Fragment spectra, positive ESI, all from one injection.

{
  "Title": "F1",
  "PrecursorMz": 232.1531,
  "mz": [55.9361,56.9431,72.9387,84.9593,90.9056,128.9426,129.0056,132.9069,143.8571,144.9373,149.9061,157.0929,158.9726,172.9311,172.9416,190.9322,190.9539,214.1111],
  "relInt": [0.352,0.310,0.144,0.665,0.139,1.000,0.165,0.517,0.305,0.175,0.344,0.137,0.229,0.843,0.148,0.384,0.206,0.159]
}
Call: Ion formula probably C11H22NO4+. A better scan would help confirm this. Some main peaks are unassigned, so the spectrum may be mixed. Elutes at 2435 s.

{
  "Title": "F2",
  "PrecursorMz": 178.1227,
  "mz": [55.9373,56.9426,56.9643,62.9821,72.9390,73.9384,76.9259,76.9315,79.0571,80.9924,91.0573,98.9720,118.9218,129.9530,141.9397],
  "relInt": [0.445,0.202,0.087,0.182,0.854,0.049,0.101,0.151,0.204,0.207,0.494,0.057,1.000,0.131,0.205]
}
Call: Ion formula probably C11H16NO+. Some main peaks are unassigned, so the spectrum may be mixed. Elutes at 2439 s.

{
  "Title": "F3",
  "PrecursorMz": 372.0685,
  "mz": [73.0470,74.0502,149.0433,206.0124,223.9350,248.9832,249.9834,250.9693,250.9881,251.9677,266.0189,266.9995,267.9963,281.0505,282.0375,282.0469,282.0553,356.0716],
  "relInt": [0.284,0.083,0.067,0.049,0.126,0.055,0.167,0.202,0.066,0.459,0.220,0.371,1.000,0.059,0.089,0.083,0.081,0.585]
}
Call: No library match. Tentative formulas, best first: C14H18N3O5S2+ 0.11. Elutes at 2454 s.

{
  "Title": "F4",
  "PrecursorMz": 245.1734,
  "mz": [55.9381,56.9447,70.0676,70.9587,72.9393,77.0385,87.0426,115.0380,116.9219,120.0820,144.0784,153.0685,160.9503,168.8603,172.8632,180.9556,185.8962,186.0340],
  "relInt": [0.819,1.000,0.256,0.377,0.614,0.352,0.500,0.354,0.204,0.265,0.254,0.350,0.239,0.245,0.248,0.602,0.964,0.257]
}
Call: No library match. No formula scored well. Low-mass fragments fit 120.0820 C8H10N+. Elutes at 2457 s.

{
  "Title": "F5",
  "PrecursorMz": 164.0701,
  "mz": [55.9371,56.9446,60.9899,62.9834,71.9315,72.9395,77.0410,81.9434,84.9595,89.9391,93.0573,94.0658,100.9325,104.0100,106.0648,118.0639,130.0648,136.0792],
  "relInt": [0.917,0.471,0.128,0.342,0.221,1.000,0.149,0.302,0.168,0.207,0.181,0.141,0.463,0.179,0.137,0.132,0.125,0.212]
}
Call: Likely formula C9H9NO2 ([M+H]+, ion C9H10NO2+). Some main peaks are unassigned, so the spectrum may be mixed. Elutes at 2461 s.

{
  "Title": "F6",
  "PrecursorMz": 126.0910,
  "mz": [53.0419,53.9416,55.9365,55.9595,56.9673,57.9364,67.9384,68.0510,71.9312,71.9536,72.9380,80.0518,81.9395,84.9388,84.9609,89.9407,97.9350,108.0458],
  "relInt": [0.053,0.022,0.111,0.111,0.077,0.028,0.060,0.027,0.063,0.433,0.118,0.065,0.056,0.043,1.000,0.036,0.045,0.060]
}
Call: Ion formula probably C7H12NO+. The call may need more than this one scan. Some main peaks are unassigned, so the spectrum may be mixed. Elutes at 2468 s.

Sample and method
Source given for the study: vinegar
MS platform: Agilent 5977B,  TripleTOF5600
Material: commercial vinegar
Data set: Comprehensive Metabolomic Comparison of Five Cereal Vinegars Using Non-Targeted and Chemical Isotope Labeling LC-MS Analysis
Keywords: GC-MS, LC-MS
